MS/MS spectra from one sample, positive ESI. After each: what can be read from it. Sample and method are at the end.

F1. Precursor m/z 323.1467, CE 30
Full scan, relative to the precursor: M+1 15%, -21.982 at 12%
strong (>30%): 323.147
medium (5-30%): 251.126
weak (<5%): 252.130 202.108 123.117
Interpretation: C15H24NaO6+; most likely C15H24O6 as [M+Na]+. No structure assigned. Elutes at 353 s.

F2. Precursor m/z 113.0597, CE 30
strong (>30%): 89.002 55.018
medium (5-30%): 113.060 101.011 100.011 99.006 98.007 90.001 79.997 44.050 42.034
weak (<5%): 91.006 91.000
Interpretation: Tentative composition C6H9O2+. Possibly formed in the source. Some main peaks are unassigned, so the spectrum may be mixed. Elutes at 353 s.

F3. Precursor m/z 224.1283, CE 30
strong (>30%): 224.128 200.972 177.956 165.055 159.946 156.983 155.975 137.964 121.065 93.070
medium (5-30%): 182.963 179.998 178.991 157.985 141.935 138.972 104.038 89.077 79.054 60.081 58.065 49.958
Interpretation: Tentative composition C12H18NO3+. Some main peaks are unassigned, so the spectrum may be mixed. The spectrum may be mixed. Elutes at 357 s.

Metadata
Instrument: Thermo Orbitrap Exploris 120
Strain: isolate ER1
Treatment: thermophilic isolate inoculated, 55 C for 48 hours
Material: sterilized milk culture
Group: thermophile
Method: positive ion mode
Sample metadata: chromatography: Reversed phase; ACQUITY UPLC HSS T3 (150 x 2.1mm,1.8um)
Data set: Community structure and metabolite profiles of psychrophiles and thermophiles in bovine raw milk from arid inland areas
